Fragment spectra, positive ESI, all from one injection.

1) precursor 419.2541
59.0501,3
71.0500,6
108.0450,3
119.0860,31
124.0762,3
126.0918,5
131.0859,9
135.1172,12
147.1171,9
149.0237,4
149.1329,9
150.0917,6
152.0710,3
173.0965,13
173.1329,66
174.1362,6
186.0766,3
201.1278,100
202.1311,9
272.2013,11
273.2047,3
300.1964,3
Fragments with one fitting formula: 149.1329 C11H17+, 147.1171 C11H15+, 131.0859 C10H11+, 126.0918 C7H12NO+, 119.0860 C9H11+, 71.0500 C4H7O+. tR 41.5 min.

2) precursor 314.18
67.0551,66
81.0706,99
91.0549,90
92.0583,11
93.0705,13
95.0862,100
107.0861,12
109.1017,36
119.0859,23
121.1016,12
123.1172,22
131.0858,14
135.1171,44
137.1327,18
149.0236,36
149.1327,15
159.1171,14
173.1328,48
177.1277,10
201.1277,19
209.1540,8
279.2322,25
Fragments with one fitting formula: 149.1327 C11H17+, 137.1327 C10H17+, 123.1172 C9H15+, 121.1016 C9H13+, 119.0859 C9H11+, 109.1017 C8H13+, 107.0861 C8H11+, 95.0862 C7H11+, 93.0705 C7H9+, 91.0549 C7H7+, 81.0706 C6H9+, 67.0551 C5H7+. Commonly read as 91.0549 (benzyl or tropylium), though other structures fit. tR 41.6 min.

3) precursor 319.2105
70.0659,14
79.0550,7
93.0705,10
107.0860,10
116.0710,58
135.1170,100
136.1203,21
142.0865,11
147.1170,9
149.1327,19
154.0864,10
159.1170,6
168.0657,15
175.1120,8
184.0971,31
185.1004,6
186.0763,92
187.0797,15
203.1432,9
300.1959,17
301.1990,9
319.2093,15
Fragments with one fitting formula: 159.1170 C12H15+, 149.1327 C11H17+, 147.1170 C11H15+, 116.0710 C5H10NO2+, 107.0860 C8H11+, 93.0705 C7H9+, 79.0550 C6H7+, 70.0659 C4H8N+. tR 41.6 min.

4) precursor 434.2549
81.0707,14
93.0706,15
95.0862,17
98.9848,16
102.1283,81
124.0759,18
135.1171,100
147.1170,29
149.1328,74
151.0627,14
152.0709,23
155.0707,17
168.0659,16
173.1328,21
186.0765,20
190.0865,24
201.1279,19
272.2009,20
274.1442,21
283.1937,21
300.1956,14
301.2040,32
Fragments with one fitting formula: 149.1328 C11H17+, 147.1170 C11H15+, 102.1283 C6H16N+, 95.0862 C7H11+, 93.0706 C7H9+, 81.0707 C6H9+. tR 41.7 min.

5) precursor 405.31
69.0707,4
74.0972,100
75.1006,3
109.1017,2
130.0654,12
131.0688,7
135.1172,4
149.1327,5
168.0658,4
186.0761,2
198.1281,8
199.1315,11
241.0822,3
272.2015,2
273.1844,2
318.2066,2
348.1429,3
Fragments with one fitting formula: 130.0654 C9H8N+, 74.0972 C4H12N+. tR 41.7 min.

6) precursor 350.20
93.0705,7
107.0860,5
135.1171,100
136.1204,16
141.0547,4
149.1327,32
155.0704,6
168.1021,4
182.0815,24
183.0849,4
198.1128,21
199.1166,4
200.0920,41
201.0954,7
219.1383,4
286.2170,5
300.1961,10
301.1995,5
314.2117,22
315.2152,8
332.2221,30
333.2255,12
Fragments with one fitting formula: 149.1327 C11H17+, 107.0860 C8H11+, 93.0705 C7H9+. tR 41.7 min.

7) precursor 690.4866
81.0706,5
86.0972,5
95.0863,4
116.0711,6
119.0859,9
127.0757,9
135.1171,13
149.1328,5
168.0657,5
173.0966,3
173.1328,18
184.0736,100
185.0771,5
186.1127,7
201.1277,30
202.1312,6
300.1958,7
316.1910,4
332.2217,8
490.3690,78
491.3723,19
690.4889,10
Fragments with one fitting formula: 149.1328 C11H17+, 119.0859 C9H11+, 116.0711 C5H10NO2+. tR 41.7 min.

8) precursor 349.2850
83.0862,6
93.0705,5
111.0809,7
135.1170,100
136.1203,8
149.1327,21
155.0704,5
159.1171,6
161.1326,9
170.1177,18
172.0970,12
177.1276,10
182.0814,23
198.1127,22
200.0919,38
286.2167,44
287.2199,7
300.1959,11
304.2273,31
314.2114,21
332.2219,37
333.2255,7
Fragments with one fitting formula: 161.1326 C12H17+, 159.1171 C12H15+, 149.1327 C11H17+, 111.0809 C7H11O+, 93.0705 C7H9+, 83.0862 C6H11+. tR 42.0 min.

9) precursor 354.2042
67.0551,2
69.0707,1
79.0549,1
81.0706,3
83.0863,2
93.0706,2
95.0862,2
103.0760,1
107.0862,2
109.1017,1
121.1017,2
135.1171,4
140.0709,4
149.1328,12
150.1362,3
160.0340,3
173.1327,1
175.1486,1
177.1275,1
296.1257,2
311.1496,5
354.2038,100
Fragments with one fitting formula: 149.1328 C11H17+, 121.1017 C9H13+, 109.1017 C8H13+, 107.0862 C8H11+, 103.0760 C5H11O2+, 95.0862 C7H11+, 93.0706 C7H9+, 83.0863 C6H11+, 81.0706 C6H9+, 79.0549 C6H7+, 69.0707 C5H9+, 67.0551 C5H7+. tR 42.0 min.

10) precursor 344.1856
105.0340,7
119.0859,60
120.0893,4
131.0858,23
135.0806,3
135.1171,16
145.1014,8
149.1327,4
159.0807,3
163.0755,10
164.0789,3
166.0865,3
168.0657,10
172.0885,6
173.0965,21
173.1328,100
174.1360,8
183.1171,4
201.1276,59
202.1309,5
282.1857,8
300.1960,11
Fragments with one fitting formula: 145.1014 C11H13+, 131.0858 C10H11+, 119.0859 C9H11+. tR 42.0 min.

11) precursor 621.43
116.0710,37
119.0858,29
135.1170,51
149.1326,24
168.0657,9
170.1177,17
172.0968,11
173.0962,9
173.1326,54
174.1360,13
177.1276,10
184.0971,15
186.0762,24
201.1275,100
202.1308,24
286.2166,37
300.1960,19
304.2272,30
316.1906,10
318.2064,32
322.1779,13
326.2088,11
Fragments with one fitting formula: 149.1326 C11H17+, 119.0858 C9H11+, 116.0710 C5H10NO2+. tR 42.0 min.

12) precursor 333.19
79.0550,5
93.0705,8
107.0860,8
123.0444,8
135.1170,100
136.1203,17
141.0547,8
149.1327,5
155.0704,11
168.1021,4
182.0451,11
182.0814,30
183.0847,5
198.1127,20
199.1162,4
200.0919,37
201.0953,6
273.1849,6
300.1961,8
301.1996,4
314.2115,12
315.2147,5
Fragments with one fitting formula: 107.0860 C8H11+, 93.0705 C7H9+. tR 42.0 min.

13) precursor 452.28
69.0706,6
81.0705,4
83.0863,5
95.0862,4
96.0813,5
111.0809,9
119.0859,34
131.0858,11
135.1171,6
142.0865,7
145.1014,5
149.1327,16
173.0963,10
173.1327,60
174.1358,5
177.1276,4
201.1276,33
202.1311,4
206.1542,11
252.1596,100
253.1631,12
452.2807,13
Fragments with one fitting formula: 149.1327 C11H17+, 145.1014 C11H13+, 131.0858 C10H11+, 119.0859 C9H11+, 111.0809 C7H11O+, 96.0813 C6H10N+, 69.0706 C5H9+. tR 42.0 min.

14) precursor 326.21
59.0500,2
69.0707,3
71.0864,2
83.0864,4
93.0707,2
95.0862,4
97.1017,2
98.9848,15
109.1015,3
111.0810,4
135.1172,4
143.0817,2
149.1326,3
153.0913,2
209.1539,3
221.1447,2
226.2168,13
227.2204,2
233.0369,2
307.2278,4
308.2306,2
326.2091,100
Fragments with one fitting formula: 149.1326 C11H17+, 111.0810 C7H11O+, 109.1015 C8H13+, 97.1017 C7H13+, 95.0862 C7H11+, 93.0707 C7H9+, 83.0864 C6H11+, 71.0864 C5H11+, 69.0707 C5H9+, 59.0500 C3H7O+. tR 42.1 min.

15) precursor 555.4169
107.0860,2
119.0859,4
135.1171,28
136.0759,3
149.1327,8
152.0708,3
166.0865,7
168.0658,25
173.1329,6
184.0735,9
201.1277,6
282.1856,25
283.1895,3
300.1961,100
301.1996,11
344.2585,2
Fragments with one fitting formula: 149.1327 C11H17+. tR 42.1 min.

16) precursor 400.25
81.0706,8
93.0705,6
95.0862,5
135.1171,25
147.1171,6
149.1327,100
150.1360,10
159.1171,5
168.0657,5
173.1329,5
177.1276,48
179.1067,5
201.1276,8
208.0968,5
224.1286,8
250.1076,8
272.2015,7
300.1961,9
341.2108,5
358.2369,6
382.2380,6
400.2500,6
Fragments with one fitting formula: 149.1327 C11H17+, 147.1171 C11H15+, 93.0705 C7H9+, 81.0706 C6H9+. tR 42.1 min.

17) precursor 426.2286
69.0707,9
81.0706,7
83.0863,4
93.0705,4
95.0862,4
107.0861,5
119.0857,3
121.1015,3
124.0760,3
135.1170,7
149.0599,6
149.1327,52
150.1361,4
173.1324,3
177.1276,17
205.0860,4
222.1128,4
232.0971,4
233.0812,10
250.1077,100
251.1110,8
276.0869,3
Fragments with one fitting formula: 149.1327 C11H17+, 81.0706 C6H9+, 69.0707 C5H9+. tR 42.1 min.

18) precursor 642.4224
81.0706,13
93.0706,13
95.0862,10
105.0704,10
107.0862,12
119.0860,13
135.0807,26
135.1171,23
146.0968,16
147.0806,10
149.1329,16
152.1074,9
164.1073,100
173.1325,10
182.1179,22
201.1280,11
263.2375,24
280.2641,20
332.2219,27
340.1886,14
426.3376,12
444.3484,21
Fragments with one fitting formula: 149.1329 C11H17+, 146.0968 C10H12N+, 119.0860 C9H11+, 107.0862 C8H11+, 105.0704 C8H9+, 95.0862 C7H11+, 93.0706 C7H9+, 81.0706 C6H9+. tR 42.2 min.

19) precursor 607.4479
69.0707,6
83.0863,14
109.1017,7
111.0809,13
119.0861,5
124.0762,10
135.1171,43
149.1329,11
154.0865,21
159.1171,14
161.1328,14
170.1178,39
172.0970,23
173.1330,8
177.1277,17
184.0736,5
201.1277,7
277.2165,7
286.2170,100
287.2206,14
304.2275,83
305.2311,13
Possibly a dimer of the ion at 304.2275. Fragments with one fitting formula: 161.1328 C12H17+, 159.1171 C12H15+, 149.1329 C11H17+, 124.0762 C7H10NO+, 119.0861 C9H11+, 111.0809 C7H11O+, 109.1017 C8H13+, 83.0863 C6H11+, 69.0707 C5H9+. tR 42.2 min.

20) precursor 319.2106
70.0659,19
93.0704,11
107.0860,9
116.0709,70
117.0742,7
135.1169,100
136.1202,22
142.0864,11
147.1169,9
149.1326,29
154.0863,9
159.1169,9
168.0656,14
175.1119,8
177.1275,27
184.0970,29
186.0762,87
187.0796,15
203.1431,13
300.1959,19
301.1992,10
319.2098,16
Fragments with one fitting formula: 159.1169 C12H15+, 149.1326 C11H17+, 147.1169 C11H15+, 116.0709 C5H10NO2+, 107.0860 C8H11+, 93.0704 C7H9+, 70.0659 C4H8N+. Commonly read as 70.0659 (proline immonium), though other structures fit. tR 42.3 min.

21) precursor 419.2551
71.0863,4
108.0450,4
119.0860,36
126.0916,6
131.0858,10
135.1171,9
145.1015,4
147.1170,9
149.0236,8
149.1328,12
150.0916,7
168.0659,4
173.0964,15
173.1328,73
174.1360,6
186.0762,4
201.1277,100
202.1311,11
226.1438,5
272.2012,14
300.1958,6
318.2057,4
Fragments with one fitting formula: 149.1328 C11H17+, 147.1170 C11H15+, 131.0858 C10H11+, 119.0860 C9H11+. tR 42.3 min.

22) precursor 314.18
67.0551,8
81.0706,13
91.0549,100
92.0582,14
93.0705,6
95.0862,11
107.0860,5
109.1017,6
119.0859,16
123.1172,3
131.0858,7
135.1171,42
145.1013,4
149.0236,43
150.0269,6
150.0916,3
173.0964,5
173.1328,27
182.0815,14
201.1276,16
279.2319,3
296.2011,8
Fragments with one fitting formula: 119.0859 C9H11+, 109.1017 C8H13+, 95.0862 C7H11+, 93.0705 C7H9+, 91.0549 C7H7+, 81.0706 C6H9+, 67.0551 C5H7+. Commonly read as 91.0549 (benzyl or tropylium), though other structures fit. tR 42.3 min.

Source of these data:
Sample origin: Aspergillus aculeatus
Mass spectrometer: Q Exactive
Title: FAC-MS A terreus
